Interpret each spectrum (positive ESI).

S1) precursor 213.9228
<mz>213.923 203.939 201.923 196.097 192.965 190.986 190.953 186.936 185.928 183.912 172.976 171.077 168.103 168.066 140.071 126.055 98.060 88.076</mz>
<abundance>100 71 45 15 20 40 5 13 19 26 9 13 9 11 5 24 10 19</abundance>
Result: Reads as inorganic or metal-containing ion. Confidence 0.80. Observed at 1039 s.

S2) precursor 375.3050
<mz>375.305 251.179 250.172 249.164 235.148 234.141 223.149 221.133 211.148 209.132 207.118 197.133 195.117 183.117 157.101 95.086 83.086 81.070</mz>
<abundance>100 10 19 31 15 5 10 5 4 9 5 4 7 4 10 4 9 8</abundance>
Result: Tentative composition C28H39+. This scan alone may not settle the call. Confidence 0.83. Observed at 859 s.
Assigned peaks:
375.305 precursor
251.179 C19H23+
250.172 C19H22+•
249.164 C19H21+
235.148 C18H19+
234.141 C18H18+•
223.149 C17H19+
221.133 C17H17+
211.148 C16H19+
209.132 C16H17+
207.118 C16H15+
197.133 C15H17+
195.117 C15H15+
183.117 C14H15+
157.101 C12H13+
95.086 C7H11+
83.086 C6H11+
81.070 C6H9+

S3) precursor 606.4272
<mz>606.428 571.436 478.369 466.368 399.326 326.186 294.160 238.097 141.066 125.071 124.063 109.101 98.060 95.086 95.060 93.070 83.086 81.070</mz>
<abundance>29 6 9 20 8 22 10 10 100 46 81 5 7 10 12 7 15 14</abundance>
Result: Tentative composition C37H56N3O4+. Confidence 0.77. Observed at 855 s.
Assigned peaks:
606.428 precursor
478.369 C32H48NO2+
466.368 C31H48NO2+
399.326 C27H43O2+
326.186 C19H24N3O2+
294.160 C18H20N3O+
238.097 C14H12N3O+
141.066 C6H9N2O2+
125.071 C6H9N2O+
124.063 C6H8N2O+•
109.101 C8H13+
98.060 C5H8NO+
95.086 C7H11+
95.060 C5H7N2+
93.070 C7H9+
83.086 C6H11+
81.070 C6H9+

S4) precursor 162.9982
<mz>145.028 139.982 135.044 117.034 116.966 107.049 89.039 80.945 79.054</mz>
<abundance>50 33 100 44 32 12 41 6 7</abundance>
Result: Unassigned. Observed at 1005 s.

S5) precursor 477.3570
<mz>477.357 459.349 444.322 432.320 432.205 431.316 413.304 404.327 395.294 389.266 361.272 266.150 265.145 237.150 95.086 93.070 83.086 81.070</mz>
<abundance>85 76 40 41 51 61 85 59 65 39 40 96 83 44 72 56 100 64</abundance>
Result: Losses from the precursor: C2H6O to 431.316. Low-mass fragments fit 95.086 C7H11+, 93.070 C7H9+, 83.086 C6H11+, 81.070 C6H9+. Observed at 852 s.

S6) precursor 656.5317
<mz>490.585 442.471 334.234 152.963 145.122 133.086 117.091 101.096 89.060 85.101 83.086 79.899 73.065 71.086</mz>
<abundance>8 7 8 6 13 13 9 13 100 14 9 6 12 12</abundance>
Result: [M+NH4]+ of C34H70O10; a weak lead is CCCCCCCCCCCCOCCOCCOCCOCCOCCOCCOCCOCCOCCOCCCC or something close to it. Class: Organooxygen compounds. Confidence 0.54. Observed at 877 s.
Structure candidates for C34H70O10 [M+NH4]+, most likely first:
CCCCCCCCCCCCOCCOCCOCCOCCOCCOCCOCCOCCOCCOCCCC, p=54%
CCCCCCCCCCCCCCCCOCCOCCOCCOCCOCCOCCOCCOCCOCCO, p=18%
other, p=28%
Assigned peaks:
145.122 C8H17O2+
117.091 C6H13O2+
101.096 C6H13O+
85.101 C6H13+
83.086 C6H11+
73.065 C4H9O+
71.086 C5H11+

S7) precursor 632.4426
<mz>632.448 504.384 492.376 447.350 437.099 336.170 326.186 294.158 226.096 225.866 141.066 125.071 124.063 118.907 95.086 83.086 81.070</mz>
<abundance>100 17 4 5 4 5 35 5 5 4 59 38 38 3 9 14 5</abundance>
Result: Low-mass fragments fit 141.066 C6H9N2O2+, 125.071 C6H9N2O+, 95.086 C7H11+, 83.086 C6H11+, 81.070 C6H9+. Candidate ion formulas, none certain: C39H58N3O4+ (score 0.18, explains 85%). Observed at 876 s.

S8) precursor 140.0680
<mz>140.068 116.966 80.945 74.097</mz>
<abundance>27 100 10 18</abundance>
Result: Reads as inorganic or metal-containing ion. Confidence 0.80. Observed at 1017 s.

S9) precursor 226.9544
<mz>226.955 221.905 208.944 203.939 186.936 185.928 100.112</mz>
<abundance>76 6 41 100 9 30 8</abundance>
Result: Reads as inorganic or metal-containing ion. Confidence 0.80. Observed at 991 s.

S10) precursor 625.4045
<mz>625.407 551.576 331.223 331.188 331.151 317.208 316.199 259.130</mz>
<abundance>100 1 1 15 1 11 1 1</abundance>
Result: Candidate ion formulas, none certain: C33H57N2O9+ (score 0.11, explains 93%). Observed at 883 s.

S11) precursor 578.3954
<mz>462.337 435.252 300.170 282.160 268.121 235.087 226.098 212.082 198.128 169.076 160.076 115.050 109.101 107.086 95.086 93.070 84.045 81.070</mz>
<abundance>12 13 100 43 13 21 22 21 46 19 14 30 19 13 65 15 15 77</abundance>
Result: Tentative composition C35H52N3O4+. Confidence 0.67. Observed at 853 s.
Assigned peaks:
462.337 C31H44NO2+
435.252 C28H35O4+
300.170 C17H22N3O2+
282.160 C17H20N3O+
268.121 C16H16N2O2+•
235.087 C15H11N2O+
226.098 C13H12N3O+
212.082 C12H10N3O+
198.128 C14H16N+
169.076 C11H9N2+
160.076 C10H10NO+
115.050 C4H7N2O2+
109.101 C8H13+
107.086 C8H11+
95.086 C7H11+
93.070 C7H9+
84.045 C4H6NO+
81.070 C6H9+

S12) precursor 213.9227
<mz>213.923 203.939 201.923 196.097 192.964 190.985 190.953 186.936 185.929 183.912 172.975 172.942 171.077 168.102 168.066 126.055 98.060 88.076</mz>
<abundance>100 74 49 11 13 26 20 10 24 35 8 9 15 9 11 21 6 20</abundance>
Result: Reads as inorganic or metal-containing ion. Confidence 0.80. Observed at 1016 s.

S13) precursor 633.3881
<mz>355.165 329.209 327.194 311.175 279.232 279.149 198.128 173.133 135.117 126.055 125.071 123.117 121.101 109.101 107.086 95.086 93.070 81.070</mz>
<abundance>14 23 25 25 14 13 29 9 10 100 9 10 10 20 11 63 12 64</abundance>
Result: Low-mass fragments fit 173.133 C13H17+, 135.117 C10H15+, 126.055 C6H8NO2+, 125.071 C6H9N2O+, 123.117 C9H15+, 121.101 C9H13+, 109.101 C8H13+, 107.086 C8H11+, 95.086 C7H11+, 93.070 C7H9+, 81.070 C6H9+. Observed at 846 s.

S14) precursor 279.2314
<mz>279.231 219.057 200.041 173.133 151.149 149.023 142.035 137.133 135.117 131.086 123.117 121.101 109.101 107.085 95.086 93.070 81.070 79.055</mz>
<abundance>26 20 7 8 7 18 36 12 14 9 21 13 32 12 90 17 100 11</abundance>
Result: Likely the lipid FA 18:3 (C18H30O2, [M+H]+). Confidence 0.82. Observed at 937 s.
Assigned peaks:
279.231 precursor
151.149 C11H19+
137.133 C10H17+
135.117 C10H15+
131.086 C10H11+
123.117 C9H15+
121.101 C9H13+
109.101 C8H13+
107.085 C8H11+
95.086 C7H11+
93.070 C7H9+
81.070 C6H9+
79.055 C6H7+

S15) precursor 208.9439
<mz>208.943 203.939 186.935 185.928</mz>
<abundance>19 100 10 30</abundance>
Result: Reads as inorganic or metal-containing ion. Confidence 0.80. Observed at 1043 s.

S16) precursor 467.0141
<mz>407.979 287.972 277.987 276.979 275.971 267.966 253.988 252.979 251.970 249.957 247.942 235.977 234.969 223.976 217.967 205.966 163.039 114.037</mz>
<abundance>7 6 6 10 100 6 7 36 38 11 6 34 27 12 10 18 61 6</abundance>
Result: Reads as inorganic or metal-containing ion. Confidence 0.80. Observed at 936 s.

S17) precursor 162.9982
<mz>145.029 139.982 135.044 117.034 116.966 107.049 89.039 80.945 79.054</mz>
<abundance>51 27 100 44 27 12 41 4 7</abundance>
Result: Unassigned. Observed at 983 s.

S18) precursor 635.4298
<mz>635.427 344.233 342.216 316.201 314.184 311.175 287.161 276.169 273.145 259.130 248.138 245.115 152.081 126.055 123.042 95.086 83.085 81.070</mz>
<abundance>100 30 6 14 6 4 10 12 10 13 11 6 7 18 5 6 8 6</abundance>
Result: Low-mass fragments fit 126.055 C6H8NO2+, 95.086 C7H11+, 83.085 C6H11+, 81.070 C6H9+. Observed at 859 s.

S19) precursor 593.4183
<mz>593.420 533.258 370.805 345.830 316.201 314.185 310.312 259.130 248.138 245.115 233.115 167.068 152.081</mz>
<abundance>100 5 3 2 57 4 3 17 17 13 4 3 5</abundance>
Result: Candidate ion formulas, none certain: C36H58NaO5+ (score 0.10, explains 76%). Observed at 889 s.

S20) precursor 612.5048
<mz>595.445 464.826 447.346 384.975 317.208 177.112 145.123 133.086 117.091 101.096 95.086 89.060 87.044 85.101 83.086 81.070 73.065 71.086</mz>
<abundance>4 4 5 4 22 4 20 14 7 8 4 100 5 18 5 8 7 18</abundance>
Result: [M+NH4]+ of C32H66O9; a weak lead is CCCCCCCCCCCCOCCOCCOCCOCCOCCOCCOCCOCCOCCCC or something close to it. Class: Organooxygen compounds. Confidence 0.62. Observed at 879 s.
Structure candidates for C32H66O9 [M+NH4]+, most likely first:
CCCCCCCCCCCCOCCOCCOCCOCCOCCOCCOCCOCCOCCCC, p=62%
CCCCCCCCCCCCCCCCOCCOCCOCCOCCOCCOCCOCCOCCO, p=4%
other, p=34%
Assigned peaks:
145.123 C8H17O2+
117.091 C6H13O2+
101.096 C6H13O+
95.086 C7H11+
87.044 C4H7O2+
85.101 C6H13+
83.086 C6H11+
81.070 C6H9+
73.065 C4H9O+
71.086 C5H11+

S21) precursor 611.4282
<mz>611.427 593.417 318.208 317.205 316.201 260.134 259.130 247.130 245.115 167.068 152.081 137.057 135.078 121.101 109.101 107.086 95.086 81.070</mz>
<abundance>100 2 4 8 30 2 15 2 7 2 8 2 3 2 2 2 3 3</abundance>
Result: Tentatively the lipid FA 35:6;O4 methyl ester (C36H60O6, [M+Na]+). Confidence 0.59. Observed at 851 s.
Assigned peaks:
611.427 precursor
593.417 C36H58NaO5+ (H2O lost)
316.201 C18H29NaO3+•
259.130 C14H20NaO3+
247.130 C13H20NaO3+
245.115 C13H18NaO3+
167.068 C7H12NaO3+
137.057 C6H10NaO2+
135.078 C7H12NaO+
121.101 C9H13+
109.101 C8H13+
107.086 C8H11+
95.086 C7H11+
81.070 C6H9+

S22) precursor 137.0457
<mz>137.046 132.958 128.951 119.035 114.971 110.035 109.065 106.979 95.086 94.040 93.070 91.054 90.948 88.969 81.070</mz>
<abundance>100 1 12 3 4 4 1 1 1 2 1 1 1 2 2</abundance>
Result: Ion formula C5H5N4O+; adduct and structure open. Observed at 981 s.

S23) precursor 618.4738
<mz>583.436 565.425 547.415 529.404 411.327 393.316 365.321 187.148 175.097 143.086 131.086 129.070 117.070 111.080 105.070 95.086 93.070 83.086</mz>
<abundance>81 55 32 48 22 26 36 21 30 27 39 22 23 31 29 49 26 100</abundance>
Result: Losses from the precursor: H2O + NH3 to 583.436. Candidate ion formulas, none certain: C37H64NO6+ (score 0.86, explains 96%). If right, neutral C37H60O6, [M+NH4]+. If C37H64NO6+: peaks explained: 583.436 C37H59O5+, 565.425 C37H57O4+, 547.415 C37H55O3+, 529.404 C37H53O2+, 411.327 C28H43O2+, 365.321 C27H41+, 187.148 C14H19+, 175.097 C8H15O4+, 143.086 C11H11+, 131.086 C10H11+, 129.070 C10H9+, 117.070 C9H9+, 111.080 C7H11O+, 105.070 C8H9+, 95.086 C7H11+, 93.070 C7H9+, 83.086 C6H11+. Observed at 851 s.

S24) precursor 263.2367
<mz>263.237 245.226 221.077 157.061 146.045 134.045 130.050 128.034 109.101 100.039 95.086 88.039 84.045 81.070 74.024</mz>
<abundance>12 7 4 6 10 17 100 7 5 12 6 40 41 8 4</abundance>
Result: Low-mass fragments fit 95.086 C7H11+, 81.070 C6H9+. Observed at 1002 s.

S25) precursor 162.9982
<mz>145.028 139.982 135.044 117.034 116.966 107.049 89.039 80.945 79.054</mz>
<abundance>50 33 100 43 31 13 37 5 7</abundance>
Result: No annotation. Observed at 1044 s.

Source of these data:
Source: Ampelomyces
Instrument: Q Exactive
Preparation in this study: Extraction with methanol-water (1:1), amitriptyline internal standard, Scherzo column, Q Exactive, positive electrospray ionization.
Material: fungal Mycelia
Method: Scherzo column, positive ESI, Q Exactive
Time: 24 h
Extract: methanol-water (1:1)
Study: Tomato Endophyte Positive Mode
